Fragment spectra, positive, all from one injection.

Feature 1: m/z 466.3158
147.116|254
159.114|313
161.130|237
199.147|180 "C15H19+"
201.163|176 "C15H21+"
209.132|183 "C16H17+"
227.143|276 "C16H19O+"
227.179|208 "C17H23+"
319.240|351 "C24H31+"
337.252|653 "C24H33O+"
338.255|264
355.262|498 "C24H35O2+"
411.219|198
412.284|1000 "C26H38NO3+ (loss of 3 H2O)"
413.287|280
429.230|504
447.240|982
448.243|161
Call: Likely glycohyocholic acid, CC(CCC(=O)NCC(=O)O)C1CCC2C3C(O)C(O)C4CC(O)CCC4(C)C3CCC12C or a close isomer (C26H43NO6, [M+H]+). Class: Steroids and steroid derivatives. Estimated probability 0.79. It comes off at 4.8 min.
Possible structures for C26H43NO6 [M+H]+ (probability): glycohyocholic acid, CC(CCC(=O)NCC(=O)O)C1CCC2C3C(O)C(O)C4CC(O)CCC4(C)C3CCC12C 16% | CC(CCC(=O)NCC(=O)O)C1CCC2C3(O)CCC4CC(O)CCC4(C)C3CC(O)C12C 7% | CC(CCC(=O)NCC(=O)O)C1CCC2C3CC(O)C4(O)CC(O)CCC4(C)C3CCC12C 4% | not listed 73%

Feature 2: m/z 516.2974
126.021|491 "C2H8NO3S+"
159.116|146 "C12H15+"
199.147|137 "C15H19+"
208.063|126 "C7H14NO4S+"
227.142|211 "C16H19O+"
253.158|115 "C18H21O+"
253.194|117 "C19H25+"
307.241|186 "C23H31+"
317.226|257 "C24H29+"
325.252|147 "C23H33O+"
335.236|1000 "C24H31O+"
336.240|240
337.251|164 "C24H33O+"
353.247|481 "C24H33O2+"
354.250|118
460.251|387
478.262|356
496.273|120
Call: Likely Taurocholic acid, CC(CCC(=O)NCCS(=O)(=O)O)C1CCC2C3C(O)CC4CC(O)CCC4(C)C3CC(O)C12C or a close isomer (C26H45NO7S, [M+H]+). Class: Steroids and steroid derivatives. Estimated probability 0.83. It comes off at 4.0 min.
Possible structures for C26H45NO7S [M+H]+ (probability): Taurocholic acid, CC(CCC(=O)NCCS(=O)(=O)O)C1CCC2C3C(O)CC4CC(O)CCC4(C)C3CC(O)C12C 6% | CC(CCC(=O)NCCS(=O)(=O)O)C1CCC2C3(O)CCC4CC(O)CCC4(C)C3CC(O)C12C 6% | CC(CCC(=O)O)C1CCC2C3C(O)CC4CC(O)CC(S(=O)(=O)CCN)C4(C)C3CC(O)C12C 6% | not listed 82%

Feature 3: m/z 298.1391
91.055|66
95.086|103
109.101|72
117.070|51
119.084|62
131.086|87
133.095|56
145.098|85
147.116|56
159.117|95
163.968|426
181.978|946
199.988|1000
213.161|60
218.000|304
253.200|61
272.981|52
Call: By mass alone: 159.117 C12H15+, 117.070 C9H9+, 109.101 C8H13+, 95.086 C7H11+. It comes off at 4.0 min.

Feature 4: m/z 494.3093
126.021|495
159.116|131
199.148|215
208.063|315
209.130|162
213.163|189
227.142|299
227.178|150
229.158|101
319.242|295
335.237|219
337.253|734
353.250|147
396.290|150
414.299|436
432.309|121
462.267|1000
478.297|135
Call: Tentative composition C27H44NO7+. A better scan would help confirm this. It comes off at 4.3 min.

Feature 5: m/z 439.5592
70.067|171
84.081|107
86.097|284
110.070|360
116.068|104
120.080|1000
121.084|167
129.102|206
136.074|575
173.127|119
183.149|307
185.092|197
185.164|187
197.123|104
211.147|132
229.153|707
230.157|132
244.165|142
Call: By mass alone: 110.070 C5H8N3+, 84.081 C5H10N+. Commonly read as 110.070 (histidine immonium), though other structures fit. It comes off at 3.5 min.

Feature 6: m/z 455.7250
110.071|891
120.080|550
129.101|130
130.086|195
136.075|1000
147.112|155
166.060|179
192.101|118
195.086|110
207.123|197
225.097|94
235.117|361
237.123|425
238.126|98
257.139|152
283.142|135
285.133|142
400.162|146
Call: By mass alone: 130.086 C6H12NO2+. It comes off at 3.6 min.

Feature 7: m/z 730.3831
126.020|327
151.075|1000 "C9H11O2+"
152.076|115
175.075|201 "C11H11O2+"
175.109|98
189.125|146
191.105|310 "C12H15O2+"
217.091|102 "C13H15NS+•"
247.099|115 "C11H19O4S+"
291.087|177 "C12H19O6S+"
291.264|84
404.279|138
411.326|104 "C25H47O2S+"
416.279|193
417.285|91
429.334|326 "C28H45O3+"
536.343|167 "C26H50NO10+"
554.352|249 "C26H52NO11+"
Call: C36H60NO12S+; most likely C36H59NO12S as [M+H]+. No structure assigned. Estimated probability 0.71. It comes off at 5.9 min.
Possible structures for C36H59NO12S [M+H]+ (probability): Cc1c(OC2OC(C(=O)O)C(O)C(O)C2O)cc2c(c1C)OC(C)(CCCC(C)CCCC(C)CCCC(C)C(=O)NCCS(=O)(=O)O)CC2 (in silico) 17% | not listed 83%

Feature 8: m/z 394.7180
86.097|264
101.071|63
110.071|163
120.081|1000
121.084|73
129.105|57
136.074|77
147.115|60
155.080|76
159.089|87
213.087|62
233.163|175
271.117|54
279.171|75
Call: By mass alone: 101.071 C4H9N2O+. It comes off at 3.8 min.

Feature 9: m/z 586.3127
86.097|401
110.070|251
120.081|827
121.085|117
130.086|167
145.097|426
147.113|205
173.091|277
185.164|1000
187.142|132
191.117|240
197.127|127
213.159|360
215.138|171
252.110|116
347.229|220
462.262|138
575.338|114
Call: By mass alone: 173.091 C7H13N2O3+, 145.097 C6H13N2O2+, 130.086 C6H12NO2+, 110.070 C5H8N3+. Commonly read as 110.070 (histidine immonium), though other structures fit. It comes off at 3.8 min.

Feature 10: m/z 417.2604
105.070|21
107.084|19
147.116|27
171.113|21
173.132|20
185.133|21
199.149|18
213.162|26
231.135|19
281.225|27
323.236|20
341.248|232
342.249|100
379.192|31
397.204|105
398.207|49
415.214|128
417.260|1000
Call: Tentative composition C23H38NaO5+. It comes off at 4.8 min.

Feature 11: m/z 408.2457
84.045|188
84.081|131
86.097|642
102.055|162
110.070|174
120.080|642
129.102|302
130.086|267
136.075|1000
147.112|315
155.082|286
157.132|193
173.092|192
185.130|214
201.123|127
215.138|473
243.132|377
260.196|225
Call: By mass alone: 136.075 C8H10NO+, 130.086 C6H12NO2+, 110.070 C5H8N3+, 102.055 C4H8NO2+, 86.097 C5H12N+, 84.081 C5H10N+. Commonly read as 136.075 (tyrosine immonium), 110.070 (histidine immonium), 86.097 (leucine or isoleucine immonium), though other structures fit. It comes off at 3.4 min.

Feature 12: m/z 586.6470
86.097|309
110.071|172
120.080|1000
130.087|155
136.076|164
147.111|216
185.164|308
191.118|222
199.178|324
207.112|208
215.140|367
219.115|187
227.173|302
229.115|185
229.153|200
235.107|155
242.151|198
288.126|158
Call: By mass alone: 136.076 C8H10NO+, 110.071 C5H8N3+. Commonly read as 136.076 (tyrosine immonium), 110.071 (histidine immonium), though other structures fit. It comes off at 3.9 min.

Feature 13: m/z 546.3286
70.066|50
86.096|39
120.080|214
136.077|37
159.090|33
173.129|27
183.149|44
191.117|371 "C11H15N2O+"
192.121|43
197.127|24
199.180|30
201.122|53 "C9H17N2O3+"
219.112|312 "C12H15N2O2+"
220.114|33
229.154|1000 "C11H21N2O3+"
230.157|127
318.182|23
328.226|44 "C21H30NO2+"
Call: C28H44N5O6+; most likely C28H43N5O6 as [M+H]+. No structure assigned. Class: Polypeptides. Estimated probability 0.87. It comes off at 3.8 min.

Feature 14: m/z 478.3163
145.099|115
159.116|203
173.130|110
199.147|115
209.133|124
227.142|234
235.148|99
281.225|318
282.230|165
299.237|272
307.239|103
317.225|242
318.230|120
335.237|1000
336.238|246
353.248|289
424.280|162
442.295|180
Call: Tentative composition C27H44NO6+. Another ion of the same compound would help confirm this. It comes off at 4.6 min.

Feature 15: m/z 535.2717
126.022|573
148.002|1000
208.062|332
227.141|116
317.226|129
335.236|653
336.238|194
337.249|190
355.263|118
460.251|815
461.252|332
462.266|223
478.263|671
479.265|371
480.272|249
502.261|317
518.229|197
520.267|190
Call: Not annotated. It comes off at 4.0 min.

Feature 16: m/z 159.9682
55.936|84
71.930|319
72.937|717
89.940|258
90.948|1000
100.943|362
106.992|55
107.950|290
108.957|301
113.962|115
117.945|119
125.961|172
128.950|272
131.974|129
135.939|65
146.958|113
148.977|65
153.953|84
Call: Likely inorganic or metal-containing ion. Estimated probability 0.80. It comes off at 12.5 min.

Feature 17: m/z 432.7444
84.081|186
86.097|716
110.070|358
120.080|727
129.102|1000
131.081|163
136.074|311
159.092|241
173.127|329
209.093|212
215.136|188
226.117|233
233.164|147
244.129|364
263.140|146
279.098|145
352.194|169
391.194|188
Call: By mass alone: 131.081 C5H11N2O2+, 110.070 C5H8N3+, 84.081 C5H10N+. Commonly read as 110.070 (histidine immonium), 84.081 (lysine or pipecolate immonium), though other structures fit. It comes off at 3.5 min.

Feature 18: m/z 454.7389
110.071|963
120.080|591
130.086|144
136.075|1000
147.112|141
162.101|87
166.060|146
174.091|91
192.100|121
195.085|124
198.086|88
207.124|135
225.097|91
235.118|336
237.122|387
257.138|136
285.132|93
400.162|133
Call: By mass alone: 162.101 C9H12N3+, 136.075 C8H10NO+, 130.086 C6H12NO2+, 110.071 C5H8N3+. Commonly read as 136.075 (tyrosine immonium), 110.071 (histidine immonium), though other structures fit. It comes off at 3.7 min.

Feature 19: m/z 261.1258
74.009|37
83.086|44 "C6H11+"
86.990|88 "C3H3OS+"
88.023|58
95.087|43
98.095|93 "C6H12N+"
100.111|107 "C6H14N+"
112.111|106 "C7H14N+"
116.018|208
116.053|196 "C5H10NS+"
124.112|79 "C8H14N+"
141.072|135
144.011|67 "C5H6NO2S+"
145.057|48
158.099|1000 "C8H16NS+"
159.104|59
160.096|42 "C7H14NO3+"
244.098|62 "C11H18NO3S+ (loss of NH3)"
Call: Likely 2-[(2-pentyl-1,3-thiazolidine-4-carbonyl)amino]acetic acid, CCCCCC1NC(C(=O)NCC(=O)O)CS1 or a close isomer (C11H20N2O3S, [M+H]+). Class: Carboxylic acids and derivatives. Estimated probability 0.75. It comes off at 3.6 min.
Possible structures for C11H20N2O3S [M+H]+ (probability): 2-[(2-pentyl-1,3-thiazolidine-4-carbonyl)amino]acetic acid, CCCCCC1NC(C(=O)NCC(=O)O)CS1 75% | not listed 25%

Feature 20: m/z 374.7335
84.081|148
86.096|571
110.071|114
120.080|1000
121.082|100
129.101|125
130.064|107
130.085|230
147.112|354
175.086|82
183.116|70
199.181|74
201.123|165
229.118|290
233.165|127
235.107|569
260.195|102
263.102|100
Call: By mass alone: 130.064 C9H8N+, 110.071 C5H8N3+, 86.096 C5H12N+, 84.081 C5H10N+. Commonly read as 86.096 (leucine or isoleucine immonium), though other structures fit. It comes off at 3.7 min.

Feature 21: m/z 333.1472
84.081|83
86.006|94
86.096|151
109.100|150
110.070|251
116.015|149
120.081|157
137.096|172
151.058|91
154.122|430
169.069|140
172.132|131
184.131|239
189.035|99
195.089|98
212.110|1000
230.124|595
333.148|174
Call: By mass alone: 172.132 C9H18NO2+, 154.122 C9H16NO+, 137.096 C9H13O+, 110.070 C5H8N3+, 86.096 C5H12N+, 84.081 C5H10N+. Commonly read as 110.070 (histidine immonium), 86.096 (leucine or isoleucine immonium), though other structures fit. It comes off at 3.4 min.

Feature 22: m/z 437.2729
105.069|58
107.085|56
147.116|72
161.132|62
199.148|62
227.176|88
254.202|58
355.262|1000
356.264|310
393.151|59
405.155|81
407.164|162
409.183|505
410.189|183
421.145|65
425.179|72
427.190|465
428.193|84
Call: By mass alone: 161.132 C12H17+, 107.085 C8H11+, 105.069 C8H9+. It comes off at 5.2 min.

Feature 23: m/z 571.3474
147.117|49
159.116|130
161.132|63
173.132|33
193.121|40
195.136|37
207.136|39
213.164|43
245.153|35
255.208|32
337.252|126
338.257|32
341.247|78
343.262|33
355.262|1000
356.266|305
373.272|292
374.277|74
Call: C30H51O10+; most likely C30H50O10 as [M+H]+. No structure assigned. Some main peaks are unassigned, so the spectrum may be mixed. It comes off at 4.5 min.

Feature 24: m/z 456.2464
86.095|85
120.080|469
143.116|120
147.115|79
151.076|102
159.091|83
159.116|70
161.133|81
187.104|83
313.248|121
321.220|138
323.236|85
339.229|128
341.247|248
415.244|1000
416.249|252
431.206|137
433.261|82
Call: By mass alone: 159.116 C12H15+, 159.091 C10H11N2+. It comes off at 4.5 min.

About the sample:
Organism: Mus musculus
MS platform: impact
Study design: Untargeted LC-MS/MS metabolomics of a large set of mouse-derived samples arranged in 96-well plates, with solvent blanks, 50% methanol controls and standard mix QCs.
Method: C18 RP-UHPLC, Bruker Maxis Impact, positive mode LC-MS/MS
Keywords: GNPS, Metabolomics, mus musculus
Repository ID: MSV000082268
